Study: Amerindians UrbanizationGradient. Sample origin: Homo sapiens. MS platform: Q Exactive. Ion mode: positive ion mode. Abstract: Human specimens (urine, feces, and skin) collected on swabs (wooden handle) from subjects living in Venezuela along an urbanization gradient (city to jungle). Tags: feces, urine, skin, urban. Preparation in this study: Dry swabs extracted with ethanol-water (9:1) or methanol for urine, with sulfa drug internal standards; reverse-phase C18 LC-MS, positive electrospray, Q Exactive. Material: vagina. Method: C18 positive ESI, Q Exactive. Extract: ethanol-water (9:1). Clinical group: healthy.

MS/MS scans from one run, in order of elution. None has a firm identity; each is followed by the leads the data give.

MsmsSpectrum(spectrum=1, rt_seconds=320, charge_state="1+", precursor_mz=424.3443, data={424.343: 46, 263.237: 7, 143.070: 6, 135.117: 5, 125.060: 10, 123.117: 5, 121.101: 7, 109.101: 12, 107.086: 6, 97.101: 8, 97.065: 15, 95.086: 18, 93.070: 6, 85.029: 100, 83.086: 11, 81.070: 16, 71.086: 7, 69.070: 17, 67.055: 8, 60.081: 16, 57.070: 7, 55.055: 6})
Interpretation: Best ion formula, uncertain: C25H46NO4+. This scan alone may not settle the call.
Assigned peaks: 55.055 = C4H7+ | 57.070 = C4H9+ | 60.081 = C3H10N+ | 67.055 = C5H7+ | 69.070 = C5H9+ | 71.086 = C5H11+ | 81.070 = C6H9+ | 83.086 = C6H11+ | 85.029 = C4H5O2+ | 93.070 = C7H9+ | 95.086 = C7H11+ | 97.065 = C6H9O+ | 97.101 = C7H13+ | 107.086 = C8H11+ | 109.101 = C8H13+ | 123.117 = C9H15+ | 125.060 = C7H9O2+ | 135.117 = C10H15+ | 143.070 = C7H11O3+ | 263.237 = C18H31O+ (C7H15NO3 lost) | 424.343 = C25H46NO4+ (precursor)

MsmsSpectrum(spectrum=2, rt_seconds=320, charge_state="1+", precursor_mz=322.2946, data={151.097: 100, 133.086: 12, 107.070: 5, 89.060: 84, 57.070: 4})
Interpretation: [M+NH4]+ of C17H36O4; probably 2-[2-(2-undecoxyethoxy)ethoxy]ethanol, CCCCCCCCCCCOCCOCCOCCO or a near isomer. Class: Organooxygen compounds.
Chance of each structure for C17H36O4 [M+NH4]+: 2-[2-(2-undecoxyethoxy)ethoxy]ethanol, CCCCCCCCCCCOCCOCCOCCO 0.71 | none of these 0.29
Assigned peaks: 57.070 = C4H9+ | 107.070 = C4H11O3+ | 151.097 = C6H15O4+ (C11H25N lost)

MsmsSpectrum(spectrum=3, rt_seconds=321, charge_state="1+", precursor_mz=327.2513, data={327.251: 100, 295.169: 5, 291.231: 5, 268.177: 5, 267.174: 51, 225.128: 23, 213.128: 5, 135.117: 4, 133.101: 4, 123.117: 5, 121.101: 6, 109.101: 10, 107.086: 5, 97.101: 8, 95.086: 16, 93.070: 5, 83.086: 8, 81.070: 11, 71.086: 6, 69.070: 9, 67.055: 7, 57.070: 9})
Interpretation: Low-mass fragments fit 135.117 C10H15+, 123.117 C9H15+, 109.101 C8H13+, 107.086 C8H11+, 97.101 C7H13+, 95.086 C7H11+, 93.070 C7H9+, 83.086 C6H11+, 81.070 C6H9+, 71.086 C5H11+, 69.070 C5H9+, 67.055 C5H7+, 57.070 C4H9+.

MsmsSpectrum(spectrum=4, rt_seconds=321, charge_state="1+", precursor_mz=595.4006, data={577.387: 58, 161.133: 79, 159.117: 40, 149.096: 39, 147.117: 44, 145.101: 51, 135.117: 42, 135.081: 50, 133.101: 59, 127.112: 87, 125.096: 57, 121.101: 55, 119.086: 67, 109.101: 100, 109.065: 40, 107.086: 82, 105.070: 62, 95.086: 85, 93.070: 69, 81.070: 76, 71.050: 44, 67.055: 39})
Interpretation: Best ion formula, uncertain: C37H55O6+.
Assigned peaks: 67.055 = C5H7+ | 71.050 = C4H7O+ | 81.070 = C6H9+ | 93.070 = C7H9+ | 95.086 = C7H11+ | 105.070 = C8H9+ | 107.086 = C8H11+ | 109.065 = C7H9O+ | 109.101 = C8H13+ | 119.086 = C9H11+ | 127.112 = C8H15O+ | 135.117 = C10H15+ | 145.101 = C11H13+ | 147.117 = C11H15+ | 149.096 = C10H13O+ | 159.117 = C12H15+ | 161.133 = C12H17+ | 577.387 = C37H53O5+ (H2O lost)

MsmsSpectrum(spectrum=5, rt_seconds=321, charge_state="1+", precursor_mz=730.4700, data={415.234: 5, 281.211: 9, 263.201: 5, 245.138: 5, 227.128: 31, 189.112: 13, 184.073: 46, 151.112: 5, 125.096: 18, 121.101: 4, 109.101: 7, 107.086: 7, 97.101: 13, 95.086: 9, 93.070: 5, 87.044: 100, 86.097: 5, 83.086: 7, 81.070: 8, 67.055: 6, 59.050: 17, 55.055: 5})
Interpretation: Formula candidates: C45H64NO7+ 0.08. Low-mass fragments fit 151.112 C10H15O+, 109.101 C8H13+, 107.086 C8H11+, 97.101 C7H13+, 95.086 C7H11+, 93.070 C7H9+, 87.044 C4H7O2+, 83.086 C6H11+, 81.070 C6H9+, 67.055 C5H7+, 59.050 C3H7O+, 55.055 C4H7+.

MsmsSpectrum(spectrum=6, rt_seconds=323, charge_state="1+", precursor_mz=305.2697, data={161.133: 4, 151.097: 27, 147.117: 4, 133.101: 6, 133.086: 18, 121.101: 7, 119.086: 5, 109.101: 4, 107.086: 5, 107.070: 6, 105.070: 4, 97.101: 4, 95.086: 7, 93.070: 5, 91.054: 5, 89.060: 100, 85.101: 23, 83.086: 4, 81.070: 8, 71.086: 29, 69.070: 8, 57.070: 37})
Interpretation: [M+H]+ of C17H36O4; a weak lead is 2-[2-(2-undecoxyethoxy)ethoxy]ethanol, CCCCCCCCCCCOCCOCCOCCO or something close to it. Class: Organooxygen compounds.
Chance of each structure for C17H36O4 [M+H]+: 2-[2-(2-undecoxyethoxy)ethoxy]ethanol, CCCCCCCCCCCOCCOCCOCCO 0.62 | none of these 0.38
Assigned peaks: 57.070 = C4H9+ | 69.070 = C5H9+ | 71.086 = C5H11+ | 81.070 = C6H9+ | 83.086 = C6H11+ | 85.101 = C6H13+ | 91.054 = C7H7+ | 93.070 = C7H9+ | 95.086 = C7H11+ | 97.101 = C7H13+ | 105.070 = C8H9+ | 107.070 = C4H11O3+ (C13H26O lost) | 107.086 = C8H11+ (C9H26O4 lost) | 109.101 = C8H13+ (C9H24O4 lost) | 119.086 = C9H11+ (C8H26O4 lost) | 147.117 = C11H15+ (C6H22O4 lost) | 151.097 = C6H15O4+ (C11H22 lost) | 161.133 = C12H17+ (C5H20O4 lost)

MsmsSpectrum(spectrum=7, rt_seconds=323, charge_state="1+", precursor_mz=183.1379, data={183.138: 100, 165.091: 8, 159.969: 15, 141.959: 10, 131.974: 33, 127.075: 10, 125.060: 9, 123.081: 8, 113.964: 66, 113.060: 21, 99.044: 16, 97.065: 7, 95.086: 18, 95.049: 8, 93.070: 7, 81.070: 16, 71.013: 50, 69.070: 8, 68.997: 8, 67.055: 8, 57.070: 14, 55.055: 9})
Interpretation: C11H19O2+; most likely C11H18O2 as [M+H]+. No structure assigned.
Assigned peaks: 55.055 = C4H7+ (C7H12O2 lost) | 57.070 = C4H9+ (C7H10O2 lost) | 67.055 = C5H7+ (C6H12O2 lost) | 68.997 = C3HO2+ (C8H18 lost) | 69.070 = C5H9+ (C6H10O2 lost) | 71.013 = C3H3O2+ (C8H16 lost) | 81.070 = C6H9+ (C5H10O2 lost) | 93.070 = C7H9+ (C4H10O2 lost) | 95.049 = C6H7O+ (C5H12O lost) | 95.086 = C7H11+ (C4H8O2 lost) | 97.065 = C6H9O+ (C5H10O lost) | 99.044 = C5H7O2+ (C6H12 lost) | 113.060 = C6H9O2+ (C5H10 lost) | 125.060 = C7H9O2+ (C4H10 lost) | 127.075 = C7H11O2+ (C4H8 lost) | 183.138 = C11H19O2+ (precursor)

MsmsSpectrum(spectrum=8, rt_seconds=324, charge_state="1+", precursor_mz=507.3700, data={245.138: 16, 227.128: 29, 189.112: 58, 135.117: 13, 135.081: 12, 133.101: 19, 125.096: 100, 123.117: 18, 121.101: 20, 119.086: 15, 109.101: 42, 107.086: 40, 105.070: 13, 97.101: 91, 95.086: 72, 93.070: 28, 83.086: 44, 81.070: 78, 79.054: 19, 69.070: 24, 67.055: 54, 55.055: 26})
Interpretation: Best ion formula, uncertain: C30H51O6+.
Assigned peaks: 55.055 = C4H7+ | 67.055 = C5H7+ | 69.070 = C5H9+ | 79.054 = C6H7+ | 81.070 = C6H9+ | 83.086 = C6H11+ | 93.070 = C7H9+ | 95.086 = C7H11+ | 97.101 = C7H13+ | 105.070 = C8H9+ | 107.086 = C8H11+ | 109.101 = C8H13+ | 119.086 = C9H11+ | 123.117 = C9H15+ | 135.117 = C10H15+ | 189.112 = C9H17O4+ | 227.128 = C12H19O4+ | 245.138 = C12H21O5+

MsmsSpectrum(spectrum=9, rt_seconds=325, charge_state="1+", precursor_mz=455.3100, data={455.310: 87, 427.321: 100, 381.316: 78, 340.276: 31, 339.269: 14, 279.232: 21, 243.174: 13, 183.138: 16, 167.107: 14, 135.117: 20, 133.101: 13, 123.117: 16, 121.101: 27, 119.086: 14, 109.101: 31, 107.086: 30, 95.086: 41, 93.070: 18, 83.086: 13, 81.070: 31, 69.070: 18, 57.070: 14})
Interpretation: Low-mass fragments fit 135.117 C10H15+, 123.117 C9H15+, 119.086 C9H11+, 109.101 C8H13+, 107.086 C8H11+, 95.086 C7H11+, 93.070 C7H9+, 83.086 C6H11+, 81.070 C6H9+, 69.070 C5H9+, 57.070 C4H9+.

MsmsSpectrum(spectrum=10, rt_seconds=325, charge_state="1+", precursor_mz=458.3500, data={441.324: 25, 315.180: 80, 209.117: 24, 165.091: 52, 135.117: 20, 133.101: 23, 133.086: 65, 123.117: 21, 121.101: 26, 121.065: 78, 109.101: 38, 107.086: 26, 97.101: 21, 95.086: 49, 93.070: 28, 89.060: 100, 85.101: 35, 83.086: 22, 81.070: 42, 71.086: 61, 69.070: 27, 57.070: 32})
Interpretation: [M+NH4]+ of C25H44O6; a weak lead is CCCCCCCCCc1ccc(OCCOCCOCCOCCOCCO)cc1 or something close to it.
Chance of each structure for C25H44O6 [M+NH4]+: CCCCCCC(C)(C)c1ccc(OCCOCCOCCOCCOCCO)cc1 0.15 | CCCCCCCCCc1ccc(OCCOCCOCCOCCOCCO)cc1 0.12 | none of these 0.73
Assigned peaks: 57.070 = C4H9+ | 69.070 = C5H9+ | 71.086 = C5H11+ | 81.070 = C6H9+ | 83.086 = C6H11+ | 85.101 = C6H13+ | 93.070 = C7H9+ | 95.086 = C7H11+ | 97.101 = C7H13+ | 107.086 = C8H11+ | 109.101 = C8H13+ | 121.065 = C8H9O+ | 123.117 = C9H15+ | 135.117 = C10H15+ | 165.091 = C10H13O2+ | 209.117 = C12H17O3+ | 315.180 = C16H27O6+ (C9H21N lost) | 441.324 = C25H45O6+ (NH3 lost)

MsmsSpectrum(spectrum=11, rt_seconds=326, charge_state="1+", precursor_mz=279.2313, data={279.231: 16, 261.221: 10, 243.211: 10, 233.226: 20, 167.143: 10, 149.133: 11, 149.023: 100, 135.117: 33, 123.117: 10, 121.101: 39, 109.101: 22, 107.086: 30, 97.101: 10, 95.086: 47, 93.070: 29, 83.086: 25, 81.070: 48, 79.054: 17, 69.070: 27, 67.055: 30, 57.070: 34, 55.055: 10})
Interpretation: The ion is C18H31O2+. Class: Fatty Acyls. Possibly formed in the source.
Assigned peaks: 55.055 = C4H7+ | 57.070 = C4H9+ | 67.055 = C5H7+ | 69.070 = C5H9+ | 79.054 = C6H7+ | 81.070 = C6H9+ (C12H22O2 lost) | 83.086 = C6H11+ (C12H20O2 lost) | 93.070 = C7H9+ (C11H22O2 lost) | 95.086 = C7H11+ (C11H20O2 lost) | 97.101 = C7H13+ (C11H18O2 lost) | 107.086 = C8H11+ (C10H20O2 lost) | 109.101 = C8H13+ (C10H18O2 lost) | 123.117 = C9H15+ (C9H16O2 lost) | 135.117 = C10H15+ (C8H16O2 lost) | 149.133 = C11H17+ (C7H14O2 lost) | 167.143 = C11H19O+ (C7H12O lost) | 233.226 = C17H29+ (CH2O2 lost) | 243.211 = C18H27+ (2 H2O lost) | 261.221 = C18H29O+ (H2O lost) | 279.231 = C18H31O2+ (precursor)

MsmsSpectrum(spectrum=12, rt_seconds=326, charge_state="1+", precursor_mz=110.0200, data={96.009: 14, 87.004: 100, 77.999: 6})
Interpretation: Probably not a sample metabolite as such: magnesium adduct ion, MgC2H4N3O+. This scan alone may not settle the call.

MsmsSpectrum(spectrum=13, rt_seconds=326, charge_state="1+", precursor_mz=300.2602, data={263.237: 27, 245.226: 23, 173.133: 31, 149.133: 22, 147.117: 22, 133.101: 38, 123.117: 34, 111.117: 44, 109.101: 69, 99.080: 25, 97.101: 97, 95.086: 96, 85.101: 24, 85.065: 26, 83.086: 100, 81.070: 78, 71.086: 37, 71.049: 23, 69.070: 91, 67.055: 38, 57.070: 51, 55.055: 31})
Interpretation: Best ion formula, uncertain: C18H35O3+. What was isolated is the M+1 isotope of that ion.

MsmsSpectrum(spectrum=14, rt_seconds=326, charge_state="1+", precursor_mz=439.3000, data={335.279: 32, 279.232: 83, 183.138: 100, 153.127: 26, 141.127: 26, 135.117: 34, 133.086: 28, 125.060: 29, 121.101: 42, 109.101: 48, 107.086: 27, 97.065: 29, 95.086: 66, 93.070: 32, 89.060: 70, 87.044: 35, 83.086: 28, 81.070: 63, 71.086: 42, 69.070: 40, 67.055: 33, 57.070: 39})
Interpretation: Formula candidates: C20H43N2O8+ 0.13. Low-mass fragments fit 135.117 C10H15+, 109.101 C8H13+, 107.086 C8H11+, 97.065 C6H9O+, 95.086 C7H11+, 93.070 C7H9+, 89.060 C4H9O2+, 87.044 C4H7O2+, 83.086 C6H11+, 81.070 C6H9+, 71.086 C5H11+, 69.070 C5H9+, 67.055 C5H7+, 57.070 C4H9+.

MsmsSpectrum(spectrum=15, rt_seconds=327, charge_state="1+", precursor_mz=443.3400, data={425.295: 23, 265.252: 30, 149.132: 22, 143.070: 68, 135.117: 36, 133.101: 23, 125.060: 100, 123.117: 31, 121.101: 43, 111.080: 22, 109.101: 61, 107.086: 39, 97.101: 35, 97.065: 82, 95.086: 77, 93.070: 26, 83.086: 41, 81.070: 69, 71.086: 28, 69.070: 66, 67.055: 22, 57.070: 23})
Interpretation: Formula candidates: C24H48N2O3P+ 0.09. Low-mass fragments fit 149.132 C11H17+, 143.070 C7H11O3+, 135.117 C10H15+, 125.060 C7H9O2+, 123.117 C9H15+, 109.101 C8H13+, 107.086 C8H11+, 97.101 C7H13+, 97.065 C6H9O+, 95.086 C7H11+, 93.070 C7H9+, 83.086 C6H11+, 81.070 C6H9+, 71.086 C5H11+, 69.070 C5H9+, 67.055 C5H7+, 57.070 C4H9+.

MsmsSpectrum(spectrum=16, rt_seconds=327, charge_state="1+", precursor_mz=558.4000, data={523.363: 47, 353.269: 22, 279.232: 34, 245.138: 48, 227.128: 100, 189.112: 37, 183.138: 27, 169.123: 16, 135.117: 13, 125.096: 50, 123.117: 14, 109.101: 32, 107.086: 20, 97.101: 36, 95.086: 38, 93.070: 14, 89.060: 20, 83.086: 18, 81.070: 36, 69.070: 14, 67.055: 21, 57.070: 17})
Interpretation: Best ion formula, uncertain: C30H56NO8+.
Assigned peaks: 57.070 = C4H9+ | 67.055 = C5H7+ | 69.070 = C5H9+ | 81.070 = C6H9+ | 83.086 = C6H11+ | 93.070 = C7H9+ | 95.086 = C7H11+ | 97.101 = C7H13+ | 107.086 = C8H11+ | 109.101 = C8H13+ | 123.117 = C9H15+ | 135.117 = C10H15+ | 169.123 = C10H17O2+ | 183.138 = C11H19O2+ | 189.112 = C9H17O4+ | 227.128 = C12H19O4+ | 245.138 = C12H21O5+ | 279.232 = C18H31O2+ | 353.269 = C21H37O4+ | 523.363 = C30H51O7+ (H2O + NH3 lost)

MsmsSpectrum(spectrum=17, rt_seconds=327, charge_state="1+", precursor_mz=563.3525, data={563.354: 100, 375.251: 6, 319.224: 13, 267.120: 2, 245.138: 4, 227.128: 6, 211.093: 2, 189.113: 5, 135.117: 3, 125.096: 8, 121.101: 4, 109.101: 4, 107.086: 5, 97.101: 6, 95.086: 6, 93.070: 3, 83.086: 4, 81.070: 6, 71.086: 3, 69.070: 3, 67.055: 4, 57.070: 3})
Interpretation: Best ion formula, uncertain: C30H52NaO8+.
Assigned peaks: 57.070 = C4H9+ | 67.055 = C5H7+ | 69.070 = C5H9+ | 71.086 = C5H11+ | 81.070 = C6H9+ | 83.086 = C6H11+ | 93.070 = C7H9+ | 95.086 = C7H11+ | 97.101 = C7H13+ | 107.086 = C8H11+ | 109.101 = C8H13+ | 135.117 = C10H15+ | 189.113 = C9H17O4+ | 211.093 = C9H16NaO4+ | 227.128 = C12H19O4+ | 245.138 = C12H21O5+ | 267.120 = C12H20NaO5+ | 319.224 = C18H32NaO3+ | 375.251 = C21H36NaO4+ (C9H16O4 lost) | 563.354 = C30H52NaO8+ (precursor)

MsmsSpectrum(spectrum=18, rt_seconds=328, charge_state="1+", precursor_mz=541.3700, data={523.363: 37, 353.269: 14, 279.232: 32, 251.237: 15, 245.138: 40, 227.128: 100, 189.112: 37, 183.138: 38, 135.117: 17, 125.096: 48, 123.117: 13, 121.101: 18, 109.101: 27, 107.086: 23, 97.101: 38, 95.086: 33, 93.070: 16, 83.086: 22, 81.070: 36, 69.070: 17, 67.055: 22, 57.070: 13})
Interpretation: Best ion formula, uncertain: C30H53O8+.
Assigned peaks: 57.070 = C4H9+ | 67.055 = C5H7+ | 69.070 = C5H9+ | 81.070 = C6H9+ | 83.086 = C6H11+ | 93.070 = C7H9+ | 95.086 = C7H11+ | 97.101 = C7H13+ | 107.086 = C8H11+ | 109.101 = C8H13+ | 123.117 = C9H15+ | 135.117 = C10H15+ | 183.138 = C11H19O2+ | 189.112 = C9H17O4+ | 227.128 = C12H19O4+ | 245.138 = C12H21O5+ | 251.237 = C17H31O+ | 279.232 = C18H31O2+ | 353.269 = C21H37O4+ (C9H16O4 lost) | 523.363 = C30H51O7+ (H2O lost)

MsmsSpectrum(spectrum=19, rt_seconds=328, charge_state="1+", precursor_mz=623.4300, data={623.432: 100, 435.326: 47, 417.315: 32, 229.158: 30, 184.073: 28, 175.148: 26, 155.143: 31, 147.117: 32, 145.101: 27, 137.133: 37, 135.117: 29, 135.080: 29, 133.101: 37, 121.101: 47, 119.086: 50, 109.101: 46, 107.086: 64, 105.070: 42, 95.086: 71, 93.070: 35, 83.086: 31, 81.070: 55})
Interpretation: Formula candidates: C39H59O6+ 0.85. Top candidate: [M+H]+ of C39H58O6. If C39H59O6+: peaks explained: 435.326 C30H43O2+, 417.315 C30H41O+, 229.158 C16H21O+, 175.148 C13H19+, 155.143 C10H19O+, 147.117 C11H15+, 145.101 C11H13+, 137.133 C10H17+, 135.117 C10H15+, 119.086 C9H11+, 109.101 C8H13+, 107.086 C8H11+, 105.070 C8H9+, 95.086 C7H11+, 93.070 C7H9+, 83.086 C6H11+, 81.070 C6H9+.

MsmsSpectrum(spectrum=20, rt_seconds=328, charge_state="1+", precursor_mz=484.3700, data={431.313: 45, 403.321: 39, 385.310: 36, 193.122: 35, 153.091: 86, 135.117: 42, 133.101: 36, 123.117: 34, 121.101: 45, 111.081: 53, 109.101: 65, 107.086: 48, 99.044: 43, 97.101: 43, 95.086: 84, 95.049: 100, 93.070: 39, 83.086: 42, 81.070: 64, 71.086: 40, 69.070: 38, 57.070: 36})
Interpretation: Low-mass fragments fit 135.117 C10H15+, 123.117 C9H15+, 111.081 C7H11O+, 109.101 C8H13+, 107.086 C8H11+, 99.044 C5H7O2+, 97.101 C7H13+, 95.086 C7H11+, 95.049 C6H7O+, 93.070 C7H9+, 83.086 C6H11+, 81.070 C6H9+, 71.086 C5H11+, 69.070 C5H9+, 57.070 C4H9+.

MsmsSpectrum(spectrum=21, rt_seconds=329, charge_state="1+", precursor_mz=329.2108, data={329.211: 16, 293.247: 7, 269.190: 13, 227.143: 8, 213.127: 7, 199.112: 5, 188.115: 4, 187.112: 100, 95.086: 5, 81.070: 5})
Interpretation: [M+H]+ of C21H28O3; a weak lead is methyl 7-oxodehydroabietate, COC(=O)C1(C)CCCC2(C)c3ccc(C(C)C)cc3C(=O)CC12 or something close to it. Class: Prenol lipids.
Chance of each structure for C21H28O3 [M+H]+: methyl 7-oxodehydroabietate, COC(=O)C1(C)CCCC2(C)c3ccc(C(C)C)cc3C(=O)CC12 0.36 | COC(=O)C1(C)CCCC2(C)c3cc(O)c(C(C)C)cc3C=CC12 0.06 | C=C(C)c1cc(O)cc2c1CCC1C(C)(C(=O)OC)CCCC21C 0.05 | none of these 0.53
Assigned peaks: 81.070 = C6H9+ | 95.086 = C7H11+ | 187.112 = C13H15O+ (C8H14O2 lost) | 199.112 = C14H15O+ (C7H14O2 lost) | 213.127 = C15H17O+ (C6H12O2 lost) | 227.143 = C16H19O+ (C5H10O2 lost) | 269.190 = C19H25O+ (C2H4O2 lost) | 329.211 = C21H29O3+ (precursor)

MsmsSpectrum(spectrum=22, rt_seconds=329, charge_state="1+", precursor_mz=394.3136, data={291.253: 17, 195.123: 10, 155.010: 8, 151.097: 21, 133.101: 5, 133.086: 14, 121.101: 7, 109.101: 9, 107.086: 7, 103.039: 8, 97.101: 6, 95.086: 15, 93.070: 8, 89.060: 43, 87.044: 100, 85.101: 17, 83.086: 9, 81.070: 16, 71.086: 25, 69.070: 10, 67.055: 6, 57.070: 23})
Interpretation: Best ion formula, uncertain: C20H44NO6+.
Chance of each structure for C20H40O6 [M+NH4]+: methyl 3-[2-[2-(2-decoxyethoxy)ethoxy]ethoxy]propanoate, CCCCCCCCCCOCCOCCOCCOCCC(=O)OC 0.27 | 4-[2-[2-(2-decoxyethoxy)ethoxy]ethoxy]butanoic acid, CCCCCCCCCCOCCOCCOCCOCCCC(=O)O 0.03 | none of these 0.70
Assigned peaks: 57.070 = C4H9+ | 67.055 = C5H7+ | 69.070 = C5H9+ | 71.086 = C5H11+ | 81.070 = C6H9+ | 83.086 = C6H11+ | 85.101 = C6H13+ | 87.044 = C4H7O2+ | 89.060 = C4H9O2+ | 93.070 = C7H9+ | 95.086 = C7H11+ | 97.101 = C7H13+ | 103.039 = C4H7O3+ | 107.086 = C8H11+ | 109.101 = C8H13+ | 151.097 = C6H15O4+ | 195.123 = C8H19O5+ (C12H25NO lost) | 291.253 = C16H35O4+ (C4H9NO2 lost)
